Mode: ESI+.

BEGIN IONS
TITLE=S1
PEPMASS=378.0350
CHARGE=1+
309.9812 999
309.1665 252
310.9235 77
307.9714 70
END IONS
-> Reads as inorganic or metal-containing ion. Eluted at 274 s. Energy setting: 35.

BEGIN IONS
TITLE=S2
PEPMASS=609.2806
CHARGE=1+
398.1948 999 C23H28NO5+
449.1771 946
448.2408 602
397.2375 550 C25H33O4+
578.2739 345
195.0615 181 C5H11N2O6+
437.2778 130 C27H37N2O3+
366.2558 123
436.2322 112 C23H34NO7+
369.2780 107
365.2580 86 C24H33N2O+
236.0905 77 C12H14NO4+
368.2222 74 C23H30NO3+
196.0793 70
577.3955 50
237.2012 40
593.2032 40
END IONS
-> [M+H]+ of C33H40N2O9; best candidate, uncertain: Reserpine, COC(=O)C1C2CC3c4[nH]c5cc(OC)ccc5c4CCN3CC2CC(OC(=O)c2cc(OC)c(OC)c(OC)c2)C1OC. This scan alone may not settle the call. Eluted at 275 s. Energy setting: 35.
Chance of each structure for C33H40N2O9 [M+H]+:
58% Reserpine, COC(=O)C1C2CC3c4[nH]c5cc(OC)ccc5c4CCN3CC2CC(OC(=O)c2cc(OC)c(OC)c(OC)c2)C1OC
8% Methoserpidine, COC(=O)C1C2CC3c4[nH]c5ccc(OC)cc5c4CCN3CC2CC(OC(=O)c2cc(OC)c(OC)c(OC)c2)C1OC
34% not listed

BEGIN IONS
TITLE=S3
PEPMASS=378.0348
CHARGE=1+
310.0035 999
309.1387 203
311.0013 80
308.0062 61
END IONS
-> Reads as inorganic or metal-containing ion. This scan alone may not settle the call. Eluted at 276 s. Energy setting: 35.

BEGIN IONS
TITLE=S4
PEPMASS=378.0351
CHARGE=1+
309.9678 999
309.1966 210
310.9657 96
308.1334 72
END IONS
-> Reads as inorganic or metal-containing ion. Eluted at 278 s. Energy setting: 35.

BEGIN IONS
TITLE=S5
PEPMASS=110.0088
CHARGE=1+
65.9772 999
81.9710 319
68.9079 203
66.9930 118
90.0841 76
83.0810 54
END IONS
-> Reads as inorganic or metal-containing ion. Eluted at 279 s. Energy setting: 35.

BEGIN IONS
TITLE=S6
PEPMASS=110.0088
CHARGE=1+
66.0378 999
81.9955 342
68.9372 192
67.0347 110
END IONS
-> Reads as inorganic or metal-containing ion. This scan alone may not settle the call. Eluted at 280 s. Energy setting: 35.

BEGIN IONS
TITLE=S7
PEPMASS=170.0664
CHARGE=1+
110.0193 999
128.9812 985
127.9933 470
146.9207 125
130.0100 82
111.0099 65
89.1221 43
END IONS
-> Likely magnesium adduct ion: MgC7H11N2Na+. This scan alone may not settle the call. Eluted at 280 s. Energy setting: 35.

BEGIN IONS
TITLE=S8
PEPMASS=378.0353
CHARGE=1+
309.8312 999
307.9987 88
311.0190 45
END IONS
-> Reads as inorganic or metal-containing ion. This scan alone may not settle the call. Eluted at 280 s. Energy setting: 35.

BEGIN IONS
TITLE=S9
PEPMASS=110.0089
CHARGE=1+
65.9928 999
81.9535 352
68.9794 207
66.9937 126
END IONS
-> Reads as inorganic or metal-containing ion. This scan alone may not settle the call. Eluted at 282 s. Energy setting: 35.

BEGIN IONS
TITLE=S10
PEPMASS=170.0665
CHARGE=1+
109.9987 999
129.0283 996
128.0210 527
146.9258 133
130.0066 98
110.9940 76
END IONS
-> Likely magnesium adduct ion: MgC7H11N2Na+. This scan alone may not settle the call. Eluted at 282 s. Energy setting: 35.

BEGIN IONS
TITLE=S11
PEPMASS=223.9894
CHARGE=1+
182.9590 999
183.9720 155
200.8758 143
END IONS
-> Reads as inorganic or metal-containing ion. This scan alone may not settle the call. Eluted at 282 s. Energy setting: 35.

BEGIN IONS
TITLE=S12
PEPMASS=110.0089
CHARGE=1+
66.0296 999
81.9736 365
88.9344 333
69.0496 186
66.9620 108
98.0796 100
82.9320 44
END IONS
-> Reads as inorganic or metal-containing ion. This scan alone may not settle the call. Eluted at 283 s. Energy setting: 35.

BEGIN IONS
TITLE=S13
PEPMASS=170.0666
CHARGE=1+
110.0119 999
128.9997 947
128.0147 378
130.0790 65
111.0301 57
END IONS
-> Likely magnesium adduct ion: MgC7H11N2Na+. This scan alone may not settle the call. Eluted at 283 s. Energy setting: 35.

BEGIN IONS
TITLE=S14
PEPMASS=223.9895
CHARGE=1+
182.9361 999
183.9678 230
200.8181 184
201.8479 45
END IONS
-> Reads as inorganic or metal-containing ion. Eluted at 284 s. Energy setting: 35.

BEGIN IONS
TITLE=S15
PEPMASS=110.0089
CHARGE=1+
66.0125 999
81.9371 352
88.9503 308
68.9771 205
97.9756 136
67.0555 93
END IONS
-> Reads as inorganic or metal-containing ion. This scan alone may not settle the call. Eluted at 285 s. Energy setting: 35.

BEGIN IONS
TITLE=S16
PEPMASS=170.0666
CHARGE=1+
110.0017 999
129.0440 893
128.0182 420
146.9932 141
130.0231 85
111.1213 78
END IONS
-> Likely magnesium adduct ion: MgC7H11N2Na+. This scan alone may not settle the call. Eluted at 285 s. Energy setting: 35.

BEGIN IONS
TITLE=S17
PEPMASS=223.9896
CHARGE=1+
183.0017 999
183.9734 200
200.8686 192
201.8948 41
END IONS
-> Reads as inorganic or metal-containing ion. This scan alone may not settle the call. Eluted at 285 s. Energy setting: 35.

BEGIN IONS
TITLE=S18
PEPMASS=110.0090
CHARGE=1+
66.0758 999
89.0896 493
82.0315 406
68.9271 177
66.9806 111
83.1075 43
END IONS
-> Reads as inorganic or metal-containing ion. This scan alone may not settle the call. Eluted at 286 s. Energy setting: 35.

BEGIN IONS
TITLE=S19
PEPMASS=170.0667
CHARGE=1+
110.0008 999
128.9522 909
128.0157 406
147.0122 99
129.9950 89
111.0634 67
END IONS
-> Likely magnesium adduct ion: MgC7H11N2Na+. This scan alone may not settle the call. Eluted at 286 s. Energy setting: 35.

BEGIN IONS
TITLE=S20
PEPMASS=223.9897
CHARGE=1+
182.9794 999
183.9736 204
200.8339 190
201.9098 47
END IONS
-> Reads as inorganic or metal-containing ion. This scan alone may not settle the call. Eluted at 287 s. Energy setting: 35.

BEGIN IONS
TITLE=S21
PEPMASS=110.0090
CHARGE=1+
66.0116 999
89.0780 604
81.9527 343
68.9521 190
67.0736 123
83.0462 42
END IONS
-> Reads as inorganic or metal-containing ion. This scan alone may not settle the call. Eluted at 288 s. Energy setting: 35.

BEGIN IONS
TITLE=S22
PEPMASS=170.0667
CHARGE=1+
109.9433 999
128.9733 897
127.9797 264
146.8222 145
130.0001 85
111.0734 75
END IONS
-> Likely magnesium adduct ion: MgC7H11N2Na+. This scan alone may not settle the call. Eluted at 288 s. Energy setting: 35.

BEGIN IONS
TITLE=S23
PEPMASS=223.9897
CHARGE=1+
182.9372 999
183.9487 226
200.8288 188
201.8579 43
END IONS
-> Reads as inorganic or metal-containing ion. Eluted at 288 s. Energy setting: 35.

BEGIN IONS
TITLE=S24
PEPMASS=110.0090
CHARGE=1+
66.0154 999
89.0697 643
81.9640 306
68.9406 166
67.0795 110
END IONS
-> Reads as inorganic or metal-containing ion. This scan alone may not settle the call. Eluted at 289 s. Energy setting: 35.

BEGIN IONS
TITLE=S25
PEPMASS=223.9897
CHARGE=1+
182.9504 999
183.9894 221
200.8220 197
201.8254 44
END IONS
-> Reads as inorganic or metal-containing ion. Eluted at 289 s. Energy setting: 35.

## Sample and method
Listed for the study as a whole: Jatropha curcas, blank sample
Instrument: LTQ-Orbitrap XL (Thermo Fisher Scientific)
Run details: organism: Jatropha curcas; isolate: KDRI2022_SE15_JC0004; dev stage: stage 4; tissue: fruit
Dataset: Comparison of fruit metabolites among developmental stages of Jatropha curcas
